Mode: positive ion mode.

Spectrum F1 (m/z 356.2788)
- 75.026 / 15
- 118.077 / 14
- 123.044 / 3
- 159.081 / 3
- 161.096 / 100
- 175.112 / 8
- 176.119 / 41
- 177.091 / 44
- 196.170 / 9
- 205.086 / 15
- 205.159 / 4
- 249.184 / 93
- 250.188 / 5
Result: [M+NH4]+ of C20H34O4; best candidate, uncertain: 1,4-bis(2-tert-butylperoxypropan-2-yl)benzene, CC(C)(C)OOC(C)(C)c1ccc(C(C)(C)OOC(C)(C)C)cc1. RT 10.0 min.
Chance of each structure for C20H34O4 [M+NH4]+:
- 1,4-bis(2-tert-butylperoxypropan-2-yl)benzene, CC(C)(C)OOC(C)(C)c1ccc(C(C)(C)OOC(C)(C)C)cc1 (0.55)
- none of these (0.45)
Fragment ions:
- 196.170: C12H22NO+
- 177.091: C11H13O2+
- 175.112: C12H15O+
- 161.096: C11H13O+

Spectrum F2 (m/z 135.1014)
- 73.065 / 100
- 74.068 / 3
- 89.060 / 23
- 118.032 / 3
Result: [M+H]+ of C6H14O3, probably 2-(2-Ethoxyethoxy)ethanol, CCOCCOCCO. RT 10.1 min.
Chance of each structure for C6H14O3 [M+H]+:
- 2-(2-Ethoxyethoxy)ethanol, CCOCCOCCO (0.80)
- none of these (0.20)
Fragment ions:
- 89.060: C4H9O2+ loss of C2H6O
- 73.065: C4H9O+ (piece *CCOCC)

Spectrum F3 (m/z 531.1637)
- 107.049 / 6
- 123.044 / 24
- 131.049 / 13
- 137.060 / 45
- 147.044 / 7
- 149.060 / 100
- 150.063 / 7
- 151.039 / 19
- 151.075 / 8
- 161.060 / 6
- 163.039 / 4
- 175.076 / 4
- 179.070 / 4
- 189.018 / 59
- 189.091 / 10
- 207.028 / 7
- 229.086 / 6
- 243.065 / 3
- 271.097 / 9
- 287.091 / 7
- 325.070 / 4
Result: Tentative formulas, best first: C30H27O9+ (96% of fragment height). RT 10.1 min.

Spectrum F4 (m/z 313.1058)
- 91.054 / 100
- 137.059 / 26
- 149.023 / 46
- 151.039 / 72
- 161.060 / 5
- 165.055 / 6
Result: Best ion formula, uncertain: C18H17O5+. RT 10.0 min.
Fragment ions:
- 165.055: C9H9O3+
- 161.060: C10H9O2+
- 151.039: C8H7O3+
- 149.023: C8H5O3+
- 137.059: C8H9O2+
- 91.054: C7H7+

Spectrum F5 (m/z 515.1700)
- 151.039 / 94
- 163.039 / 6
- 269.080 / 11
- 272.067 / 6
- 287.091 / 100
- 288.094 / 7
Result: Best ion formula, uncertain: C30H27O8+. This scan alone may not settle the call. RT 10.1 min.
Fragment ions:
- 287.091: C16H15O5+
- 269.080: C16H13O4+
- 163.039: C9H7O3+
- 151.039: C8H7O3+

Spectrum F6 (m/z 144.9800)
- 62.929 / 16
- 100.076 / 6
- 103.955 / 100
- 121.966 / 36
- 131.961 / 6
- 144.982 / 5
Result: Reads as inorganic or metal-containing ion. RT 10.0 min.

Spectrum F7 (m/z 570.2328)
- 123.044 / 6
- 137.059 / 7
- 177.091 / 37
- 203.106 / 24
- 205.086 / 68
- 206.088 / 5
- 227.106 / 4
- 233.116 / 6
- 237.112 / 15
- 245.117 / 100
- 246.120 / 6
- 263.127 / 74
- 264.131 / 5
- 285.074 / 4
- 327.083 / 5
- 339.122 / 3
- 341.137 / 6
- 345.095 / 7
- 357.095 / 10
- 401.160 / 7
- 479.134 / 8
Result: Likely formula C30H32O10 ([M+NH4]+, ion C30H36NO10+). This scan alone may not settle the call. RT 10.0 min.
Fragment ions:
- 401.160: C22H25O7+
- 357.095: C19H17O7+
- 345.095: C18H17O7+
- 341.137: C20H21O5+
- 285.074: C16H13O5+
- 263.127: C15H19O4+
- 245.117: C15H17O3+
- 237.112: C13H17O4+
- 233.116: C14H17O3+
- 227.106: C15H15O2+
- 205.086: C12H13O3+
- 203.106: C13H15O2+
- 177.091: C11H13O2+
- 137.059: C8H9O2+
- 123.044: C7H7O2+

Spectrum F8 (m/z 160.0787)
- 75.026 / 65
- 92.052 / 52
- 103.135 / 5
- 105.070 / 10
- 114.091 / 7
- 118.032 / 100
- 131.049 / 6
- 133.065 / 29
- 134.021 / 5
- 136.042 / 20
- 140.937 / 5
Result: Best ion formula, uncertain: C7H14NOS+. RT 10.0 min.
Fragment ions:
- 118.032: C4H8NOS+ loss of C3H6
- 114.091: C6H12NO+ loss of CH2S
- 92.052: C3H10NS+ loss of C4H4O
- 75.026: C3H7S+ loss of C4H7NO

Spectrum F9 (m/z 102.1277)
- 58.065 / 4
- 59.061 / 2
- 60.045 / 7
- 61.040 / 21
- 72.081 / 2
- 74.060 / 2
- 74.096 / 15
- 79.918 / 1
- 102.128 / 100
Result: The ion is C6H16N+. RT 10.0 min.

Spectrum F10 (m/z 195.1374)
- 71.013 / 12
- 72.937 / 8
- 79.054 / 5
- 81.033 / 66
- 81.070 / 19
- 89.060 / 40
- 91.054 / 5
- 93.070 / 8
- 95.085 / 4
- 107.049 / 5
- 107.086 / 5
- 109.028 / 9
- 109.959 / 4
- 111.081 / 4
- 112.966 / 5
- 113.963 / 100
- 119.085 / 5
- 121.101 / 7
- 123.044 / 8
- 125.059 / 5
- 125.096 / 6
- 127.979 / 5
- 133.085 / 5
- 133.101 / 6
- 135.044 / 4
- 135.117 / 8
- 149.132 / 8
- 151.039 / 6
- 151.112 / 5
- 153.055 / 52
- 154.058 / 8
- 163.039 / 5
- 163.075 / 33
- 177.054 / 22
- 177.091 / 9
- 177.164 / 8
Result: Likely formula C12H18O2 ([M+H]+, ion C12H19O2+). Much of the strong signal is not assigned to this ion. RT 10.0 min.

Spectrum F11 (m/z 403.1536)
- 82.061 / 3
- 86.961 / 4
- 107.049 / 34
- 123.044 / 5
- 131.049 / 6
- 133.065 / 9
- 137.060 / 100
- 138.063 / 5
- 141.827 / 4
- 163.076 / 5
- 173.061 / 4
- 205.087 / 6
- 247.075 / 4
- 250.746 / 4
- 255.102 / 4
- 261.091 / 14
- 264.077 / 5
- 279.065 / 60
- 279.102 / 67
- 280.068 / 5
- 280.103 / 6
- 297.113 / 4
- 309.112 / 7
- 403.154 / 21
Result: Likely formula C25H22O5 ([M+H]+, ion C25H23O5+). RT 10.0 min.
Fragment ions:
- 403.154: C25H23O5+ (precursor)
- 309.112: C19H17O4+ loss of C6H6O
- 297.113: C18H17O4+
- 279.102: C18H15O3+
- 279.065: C17H11O4+
- 261.091: C18H13O2+
- 255.102: C16H15O3+
- 247.075: C17H11O2+
- 205.087: C12H13O3+
- 163.076: C10H11O2+
- 137.060: C8H9O2+
- 133.065: C9H9O+
- 131.049: C9H7O+
- 123.044: C7H7O2+
- 107.049: C7H7O+

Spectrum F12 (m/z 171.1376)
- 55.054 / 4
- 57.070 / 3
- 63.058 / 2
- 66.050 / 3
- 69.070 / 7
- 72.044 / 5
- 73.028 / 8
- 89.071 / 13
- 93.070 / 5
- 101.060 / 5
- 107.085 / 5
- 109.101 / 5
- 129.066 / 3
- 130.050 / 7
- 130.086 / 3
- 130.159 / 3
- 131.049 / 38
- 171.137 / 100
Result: Best ion formula, uncertain: C10H19O2+. RT 10.2 min.

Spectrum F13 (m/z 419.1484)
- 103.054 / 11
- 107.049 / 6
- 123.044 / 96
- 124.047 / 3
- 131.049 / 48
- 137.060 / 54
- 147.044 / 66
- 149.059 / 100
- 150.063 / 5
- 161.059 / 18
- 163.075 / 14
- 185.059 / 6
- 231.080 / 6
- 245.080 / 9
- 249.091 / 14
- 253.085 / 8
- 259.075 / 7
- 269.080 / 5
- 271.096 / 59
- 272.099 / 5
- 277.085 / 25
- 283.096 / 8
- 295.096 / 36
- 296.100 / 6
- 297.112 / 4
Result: By mass alone: 103.054 C8H7+. Tentative formulas, best first: C25H23O6+ (97% of fragment height). RT 10.1 min.

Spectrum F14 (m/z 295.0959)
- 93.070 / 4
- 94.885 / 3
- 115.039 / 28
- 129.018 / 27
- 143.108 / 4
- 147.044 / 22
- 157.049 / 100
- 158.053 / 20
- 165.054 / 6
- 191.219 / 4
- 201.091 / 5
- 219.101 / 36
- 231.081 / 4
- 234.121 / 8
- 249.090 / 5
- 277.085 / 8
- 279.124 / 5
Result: Tentative formulas, best first: C18H15O4+ (75% of fragment height); C13H16ClN4O2+ (76% of fragment height). Assuming C18H15O4+: fragment formulas: 277.085 C18H13O3+, 249.090 C17H13O2+, 231.081 C17H11O+, 165.054 C9H9O3+, 157.049 C7H9O4+, 147.044 C9H7O2+, 129.018 C5H5O4+, 115.039 C5H7O3+, 93.070 C7H9+. RT 10.0 min.

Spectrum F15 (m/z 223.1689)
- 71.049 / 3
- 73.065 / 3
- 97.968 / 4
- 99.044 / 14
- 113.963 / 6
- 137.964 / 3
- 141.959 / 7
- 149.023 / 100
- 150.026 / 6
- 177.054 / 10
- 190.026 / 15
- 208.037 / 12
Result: Best ion formula, uncertain: C14H23O2+. Much of the strong signal is not assigned to this ion. RT 10.1 min.

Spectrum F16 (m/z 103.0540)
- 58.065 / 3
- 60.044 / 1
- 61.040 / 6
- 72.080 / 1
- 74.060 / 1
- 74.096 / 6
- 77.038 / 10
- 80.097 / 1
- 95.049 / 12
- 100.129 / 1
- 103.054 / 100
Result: Best ion formula, uncertain: C8H7+. This ion alone may not settle the call. RT 10.1 min.

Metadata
The study covers: Bacteria, Fungi
Instrument: Q Exactive Plus
Preparation in this study: Wood shavings (20 mg) extracted in 50/50 methanol/water overnight; swabs extracted in ethanol; dried and reconstituted in 5% acetonitrile/water with 0.1% formic acid; reverse phase LC-MS/MS on Q Exactive Plus.
Run details: material: wood shavings extract; method: reverse phase LC-MS/MS, Q Exactive Plus; extract: 50% methanol soak
Dataset: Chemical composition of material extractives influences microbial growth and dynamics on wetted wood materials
